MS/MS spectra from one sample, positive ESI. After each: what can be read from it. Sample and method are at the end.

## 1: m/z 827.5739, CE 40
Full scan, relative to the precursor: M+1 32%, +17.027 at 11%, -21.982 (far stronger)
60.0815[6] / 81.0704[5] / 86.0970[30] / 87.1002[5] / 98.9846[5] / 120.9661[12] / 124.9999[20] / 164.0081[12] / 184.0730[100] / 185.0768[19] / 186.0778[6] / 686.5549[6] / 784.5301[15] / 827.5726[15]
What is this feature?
Best ion formula, uncertain: C47H82NNaO7P+. What was isolated is the M+1 isotope of that ion. It comes off at 13.2 min.

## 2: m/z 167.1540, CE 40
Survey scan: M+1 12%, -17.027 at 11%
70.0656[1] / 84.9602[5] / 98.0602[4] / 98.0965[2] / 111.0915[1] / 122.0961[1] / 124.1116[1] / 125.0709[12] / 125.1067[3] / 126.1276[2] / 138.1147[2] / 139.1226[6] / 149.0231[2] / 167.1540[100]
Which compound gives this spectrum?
Best ion formula, uncertain: C10H19N2+. It comes off at 13.2 min.

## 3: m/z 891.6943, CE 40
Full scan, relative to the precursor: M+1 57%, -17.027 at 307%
67.0549[15] (C5H7+) / 79.0549[12] (C6H7+) / 81.0705[11] (C6H9+) / 86.0970[22] (C5H12N+) / 88.1125[96] (C5H14N+) / 91.0547[17] (C7H7+) / 93.0704[10] (C7H9+) / 95.0860[8] (C7H11+) / 124.9998[20] (C2H6O4P+) / 184.0730[97] / 185.0769[11] / 385.2727[100] / 420.3224[34] / 663.5748[11]
What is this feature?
A weak lead: PC O-44:7, C52H92NO7P, [M+NH4]+. Another ion of the same compound would help confirm this. It comes off at 13.2 min.

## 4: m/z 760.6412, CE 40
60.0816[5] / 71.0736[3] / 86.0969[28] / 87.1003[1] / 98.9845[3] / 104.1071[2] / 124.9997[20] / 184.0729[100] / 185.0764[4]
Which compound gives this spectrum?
Probably SM 38:1;O2, C43H87N2O6P, as [M+H]+. What was isolated is the M+1 isotope of that ion. The spectrum may be mixed. It comes off at 13.1 min.

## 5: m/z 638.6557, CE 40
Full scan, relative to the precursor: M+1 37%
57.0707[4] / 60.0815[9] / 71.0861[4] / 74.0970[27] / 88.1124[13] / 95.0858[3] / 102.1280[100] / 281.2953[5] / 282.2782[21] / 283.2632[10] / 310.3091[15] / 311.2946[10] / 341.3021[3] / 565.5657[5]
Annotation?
Fragments with one fitting formula: 102.1280 C6H16N+, 88.1124 C5H14N+, 74.0970 C4H12N+, 60.0815 C3H10N+. Formula candidates: C45H84N+ 0.11. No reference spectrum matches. It comes off at 13.1 min.

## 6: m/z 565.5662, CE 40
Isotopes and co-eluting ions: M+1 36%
57.0707[6] (C4H9+) / 61.0765[2] / 71.0859[2] / 81.0701[1] / 88.1123[1] / 95.0857[1] / 281.2944[31] (C18H37N2+) / 282.2784[100] (C18H36NO+) / 299.3050[24] (C18H39N2O+) / 309.3255[30] (C20H41N2+) / 310.3095[94] (C20H40NO+) / 327.3361[25] (C20H43N2O+) / 547.5534[1] / 565.5651[23] (C36H73N2O2+ precursor)
Best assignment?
Likely N-[2-(hexadecanoylamino)ethyl]octadecanamide, CCCCCCCCCCCCCCCCCC(=O)NCCNC(=O)CCCCCCCCCCCCCCC or a close isomer (C36H72N2O2, [M+H]+). Class: Fatty Acyls. It comes off at 13.2 min.
Chance of each structure for C36H72N2O2 [M+H]+: N-[2-(hexadecanoylamino)ethyl]octadecanamide, CCCCCCCCCCCCCCCCCC(=O)NCCNC(=O)CCCCCCCCCCCCCCC, p=73%; other, p=27%

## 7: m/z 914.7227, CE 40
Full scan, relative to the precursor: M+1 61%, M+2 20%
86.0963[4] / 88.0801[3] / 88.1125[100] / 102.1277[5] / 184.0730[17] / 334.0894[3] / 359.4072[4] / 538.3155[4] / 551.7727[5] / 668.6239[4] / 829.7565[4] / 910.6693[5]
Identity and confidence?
Fragments with one fitting formula: 102.1277 C6H16N+, 88.1125 C5H14N+. Formula: undetermined. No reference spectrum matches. It comes off at 13.2 min.

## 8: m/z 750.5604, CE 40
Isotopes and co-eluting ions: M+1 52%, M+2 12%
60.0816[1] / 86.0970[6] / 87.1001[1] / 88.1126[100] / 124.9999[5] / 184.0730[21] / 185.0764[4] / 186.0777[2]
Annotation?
Fragments with one fitting formula: 88.1126 C5H14N+, 86.0970 C5H12N+. Formula: undetermined. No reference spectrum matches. It comes off at 13.3 min.

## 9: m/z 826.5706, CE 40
60.0816[6] (C3H10N+) / 67.0549[3] / 71.0736[3] / 86.0970[30] (C5H12N+) / 87.1001[3] / 98.9845[4] / 120.9661[6] / 124.9998[23] / 164.0081[5] / 184.0730[100] / 185.0764[11] / 685.5499[3] / 783.5284[8] (C42H81KO8P+ (loss of C2H5N)) / 826.5611[6]
Identity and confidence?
Probably PC 36:1, C44H86NO8P, as [M+K]+. Another ion of the same compound would help confirm this. The spectrum may be mixed. It comes off at 13.2 min.

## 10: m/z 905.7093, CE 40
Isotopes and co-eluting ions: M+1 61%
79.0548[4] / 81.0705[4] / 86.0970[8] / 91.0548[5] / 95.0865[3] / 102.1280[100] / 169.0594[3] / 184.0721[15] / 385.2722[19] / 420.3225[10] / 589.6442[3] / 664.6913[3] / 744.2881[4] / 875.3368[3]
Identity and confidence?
Fragments with one fitting formula: 102.1280 C6H16N+, 86.0970 C5H12N+. Formula: undetermined. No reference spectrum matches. It comes off at 13.2 min.

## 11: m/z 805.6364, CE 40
67.0550[38] (C5H7+) / 79.0548[35] (C6H7+) / 81.0704[23] (C6H9+) / 91.0547[40] (C7H7+) / 93.0703[24] (C7H9+) / 95.0859[16] (C7H11+) / 105.0701[19] (C8H9+) / 117.0699[11] (C9H9+) / 119.0856[11] (C9H11+) / 184.0730[17] / 385.2726[88] / 386.2761[100] / 420.3220[31] / 421.3253[27]
What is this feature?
Best ion formula, uncertain: C44H90N2O8P+. Another ion of the same compound would help confirm this. The spectrum may be mixed. It comes off at 13.2 min.

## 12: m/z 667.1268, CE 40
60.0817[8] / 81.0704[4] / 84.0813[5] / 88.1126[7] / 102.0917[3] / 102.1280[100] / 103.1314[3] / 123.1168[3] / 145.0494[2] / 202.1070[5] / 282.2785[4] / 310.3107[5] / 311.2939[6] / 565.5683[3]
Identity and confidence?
Fragments with one fitting formula: 102.1280 C6H16N+, 88.1126 C5H14N+, 60.0817 C3H10N+. Formula: undetermined. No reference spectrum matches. The spectrum may be mixed. It comes off at 13.2 min.

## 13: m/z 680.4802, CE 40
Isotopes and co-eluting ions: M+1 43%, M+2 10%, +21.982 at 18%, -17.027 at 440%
57.0707[28] (C4H9+) / 58.0658[54] / 88.1125[76] / 89.0600[21] / 102.1278[49] / 116.1068[40] / 327.0779[100] (C18H16O4P+) / 383.1398[46] (C22H24O4P+) / 439.2027[76] (C26H32O4P+) / 495.2654[61] (C30H40O4P+) / 501.1049[21] / 551.3297[36] (C34H48O4P+) / 607.3884[46] / 663.4496[45]
What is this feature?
Best ion formula, uncertain: C42H67NO4P+. It comes off at 13.2 min.

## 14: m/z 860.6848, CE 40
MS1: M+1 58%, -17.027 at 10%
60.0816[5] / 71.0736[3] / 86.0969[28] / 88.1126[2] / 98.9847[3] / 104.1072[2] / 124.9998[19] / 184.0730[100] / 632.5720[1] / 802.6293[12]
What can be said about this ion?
Fragments with one fitting formula: 86.0969 C5H12N+, 60.0816 C3H10N+. Formula: undetermined. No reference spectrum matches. It comes off at 13.2 min.

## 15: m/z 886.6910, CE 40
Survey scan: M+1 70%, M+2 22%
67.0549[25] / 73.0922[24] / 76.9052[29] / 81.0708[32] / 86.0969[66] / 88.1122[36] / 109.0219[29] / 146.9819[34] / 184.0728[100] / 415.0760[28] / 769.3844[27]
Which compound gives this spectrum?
Fragments with one fitting formula: 88.1122 C5H14N+, 86.0969 C5H12N+, 81.0708 C6H9+, 67.0549 C5H7+. Formula: undetermined. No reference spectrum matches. It comes off at 13.2 min.

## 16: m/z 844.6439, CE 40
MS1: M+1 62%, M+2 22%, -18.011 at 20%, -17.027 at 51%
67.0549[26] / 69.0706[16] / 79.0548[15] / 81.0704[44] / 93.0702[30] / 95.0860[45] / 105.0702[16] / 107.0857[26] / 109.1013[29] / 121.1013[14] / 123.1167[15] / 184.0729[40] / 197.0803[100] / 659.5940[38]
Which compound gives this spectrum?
Fragments with one fitting formula: 123.1167 C9H15+, 121.1013 C9H13+, 109.1013 C8H13+, 107.0857 C8H11+, 105.0702 C8H9+, 95.0860 C7H11+, 93.0702 C7H9+, 81.0704 C6H9+, 79.0548 C6H7+, 69.0706 C5H9+, 67.0549 C5H7+. Formula: undetermined. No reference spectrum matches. It comes off at 13.1 min.

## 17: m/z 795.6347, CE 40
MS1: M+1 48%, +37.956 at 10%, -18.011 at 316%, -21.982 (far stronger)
57.0707[12] (C4H9+) / 71.0736[20] / 81.0706[12] (C6H9+) / 86.0969[90] (C5H12N+) / 88.1125[12] (C5H14N+) / 95.0858[11] (C7H11+) / 120.9659[16] / 146.9814[31] / 164.0081[18] (C2H8NNaO4P+) / 184.0729[77] / 612.5715[40] / 654.5507[25] / 736.5577[100] / 795.6379[42] (C44H89N2NaO6P+ precursor)
Identity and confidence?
The ion is C44H89N2NaO6P+. This scan alone may not settle the call. It comes off at 13.1 min.

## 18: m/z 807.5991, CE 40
60.0817[6] (C3H10N+) / 67.0550[5] (C5H7+) / 71.0737[5] / 79.0549[4] (C6H7+) / 81.0704[4] / 86.0970[31] (C5H12N+) / 87.1001[3] / 91.0547[3] / 98.9846[4] (H4O4P+) / 124.9998[21] (C2H6O4P+) / 184.0730[100] / 185.0767[13] / 386.2770[6] / 387.2787[6]
Which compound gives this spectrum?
Best ion formula, uncertain: C46H84N2O7P+. Another ion of the same compound would help confirm this. The spectrum may be mixed. It comes off at 13.2 min.

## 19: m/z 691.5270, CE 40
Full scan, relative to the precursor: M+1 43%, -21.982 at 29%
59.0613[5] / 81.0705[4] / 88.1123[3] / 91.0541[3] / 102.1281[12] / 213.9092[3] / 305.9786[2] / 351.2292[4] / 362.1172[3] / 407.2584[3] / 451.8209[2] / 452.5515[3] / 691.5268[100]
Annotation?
Best ion formula, uncertain: C43H72NaO5+. Another ion of the same compound would help confirm this. It comes off at 13.3 min.

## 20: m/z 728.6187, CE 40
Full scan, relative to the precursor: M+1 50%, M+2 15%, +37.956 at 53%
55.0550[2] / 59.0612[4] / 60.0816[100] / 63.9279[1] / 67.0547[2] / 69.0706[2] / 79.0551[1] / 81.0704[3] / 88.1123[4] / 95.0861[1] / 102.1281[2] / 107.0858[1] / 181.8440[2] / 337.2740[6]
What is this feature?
Fragments with one fitting formula: 60.0816 C3H10N+. Formula candidates: C46H82NO5+ 0.79. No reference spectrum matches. It comes off at 13.3 min.

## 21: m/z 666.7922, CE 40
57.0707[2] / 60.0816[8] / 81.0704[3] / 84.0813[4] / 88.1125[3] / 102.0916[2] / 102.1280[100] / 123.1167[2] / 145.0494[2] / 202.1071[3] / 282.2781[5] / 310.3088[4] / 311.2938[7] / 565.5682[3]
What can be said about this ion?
Fragments with one fitting formula: 102.1280 C6H16N+, 60.0816 C3H10N+. Formula: undetermined. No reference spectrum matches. The spectrum may be mixed. It comes off at 13.2 min.

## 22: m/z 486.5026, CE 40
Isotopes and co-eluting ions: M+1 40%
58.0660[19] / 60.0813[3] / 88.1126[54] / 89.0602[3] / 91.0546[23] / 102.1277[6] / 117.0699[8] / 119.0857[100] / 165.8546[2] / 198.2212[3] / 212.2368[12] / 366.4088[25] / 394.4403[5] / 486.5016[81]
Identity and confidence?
Formula candidates: C34H64N+ 0.88. Assuming C34H64N+: assigned ions: 394.4403 C27H56N+, 366.4088 C25H52N+, 212.2368 C14H30N+, 119.0857 C9H11+, 117.0699 C9H9+, 102.1277 C6H16N+, 91.0546 C7H7+, 88.1126 C5H14N+, 58.0660 C3H8N+. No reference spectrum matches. It comes off at 13.2 min.

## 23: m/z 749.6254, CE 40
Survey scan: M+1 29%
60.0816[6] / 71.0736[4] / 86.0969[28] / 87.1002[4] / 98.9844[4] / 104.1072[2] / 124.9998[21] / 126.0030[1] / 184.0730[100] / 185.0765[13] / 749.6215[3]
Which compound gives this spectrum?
[M+H]+ of PC O-34:0, C42H86NO7P. What was isolated is the M+1 isotope of that ion. It comes off at 13.2 min.

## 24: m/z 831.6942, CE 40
67.0550[23] (C5H7+) / 79.0548[20] (C6H7+) / 81.0704[15] (C6H9+) / 86.0970[27] (C5H12N+) / 91.0547[22] (C7H7+) / 93.0703[13] (C7H9+) / 95.0859[10] (C7H11+) / 105.0701[10] (C8H9+) / 124.9998[21] (C2H6O4P+) / 184.0730[100] / 385.2726[51] / 386.2760[52] / 446.3375[16] / 447.3412[16]
What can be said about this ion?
Best ion formula, uncertain: C47H96N2O7P+. The spectrum may be mixed. It comes off at 13.2 min.

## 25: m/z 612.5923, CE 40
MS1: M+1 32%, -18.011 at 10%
55.0550[11] (C4H7+) / 57.0707[18] (C4H9+) / 60.0452[81] (C2H6NO+) / 67.0549[11] (C5H7+) / 69.0706[10] (C5H9+) / 81.0705[12] (C6H9+) / 95.0858[16] (C7H11+) / 264.2678[29] (C18H34N+) / 270.2789[9] (C17H36NO+) / 282.2783[39] (C18H36NO+) / 300.2886[24] / 318.3006[18] (C18H40NO3+) / 594.5811[100] (C38H76NO3+ (loss of H2O)) / 612.5905[24] (C38H78NO4+ precursor)
Annotation?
A weak lead: Cer 38:0;O3, C38H77NO4, [M+H]+. It comes off at 13.3 min.

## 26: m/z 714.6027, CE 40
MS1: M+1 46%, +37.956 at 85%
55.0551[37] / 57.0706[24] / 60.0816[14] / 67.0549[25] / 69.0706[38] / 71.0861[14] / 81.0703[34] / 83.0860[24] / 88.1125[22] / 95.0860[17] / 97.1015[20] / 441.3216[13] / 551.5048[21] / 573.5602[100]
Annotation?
Formula candidates: C45H80NO5+ 0.73. Assuming C45H80NO5+: main product ions: 573.5602 C39H73O2+, 551.5048 C35H67O4+, 97.1015 C7H13+, 95.0860 C7H11+, 83.0860 C6H11+, 81.0703 C6H9+, 71.0861 C5H11+, 69.0706 C5H9+, 67.0549 C5H7+, 57.0706 C4H9+, 55.0551 C4H7+. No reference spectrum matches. It comes off at 13.3 min.

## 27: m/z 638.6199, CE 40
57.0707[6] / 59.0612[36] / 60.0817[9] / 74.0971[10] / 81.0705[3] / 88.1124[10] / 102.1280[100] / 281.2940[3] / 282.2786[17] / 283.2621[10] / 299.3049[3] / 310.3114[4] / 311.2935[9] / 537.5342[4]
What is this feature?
Fragments with one fitting formula: 102.1280 C6H16N+, 88.1124 C5H14N+, 74.0971 C4H12N+, 60.0817 C3H10N+, 59.0612 C2H7N2+, 57.0707 C4H9+. Formula: undetermined. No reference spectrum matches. The spectrum may be mixed. It comes off at 13.3 min.

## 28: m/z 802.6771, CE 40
60.0816[6] (C3H10N+) / 71.0736[4] / 86.0969[28] (C5H12N+) / 98.9845[3] / 104.1071[2] / 124.9998[20] (C2H6O4P+) / 184.0729[100]
Annotation?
Best ion formula, uncertain: C45H93N3O6P+. Another ion of the same compound would help confirm this. The spectrum may be mixed. It comes off at 13.2 min.

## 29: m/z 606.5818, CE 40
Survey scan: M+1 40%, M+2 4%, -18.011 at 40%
55.0550[10] (C4H7+) / 57.0707[8] (C4H9+) / 67.0549[17] (C5H7+) / 69.0706[11] (C5H9+) / 81.0706[15] (C6H9+) / 82.0657[31] (C5H8N+) / 88.1126[14] (C5H14N+) / 93.0705[10] (C7H9+) / 95.0860[12] (C7H11+) / 250.2528[16] (C17H32N+) / 262.2523[100] (C18H32N+) / 264.2683[20] (C18H34N+) / 280.2642[15] (C18H34NO+) / 588.5720[9] (C39H74NO2+ (loss of H2O))
What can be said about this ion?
A weak lead: Cer 39:2;O2, C39H75NO3, [M+H]+. It comes off at 13.3 min.

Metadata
Organism or sample type: Mus musculus
MS platform: Thermo Q Exactive Plus Orbitrap
Run details: method: positive ion mode, reversed phase C18; material: heart; genotype: Fgf21 floxed control (wild type); time: 2 weeks post-surgery; treatment: transverse aortic constriction; sample source: Heart
Title: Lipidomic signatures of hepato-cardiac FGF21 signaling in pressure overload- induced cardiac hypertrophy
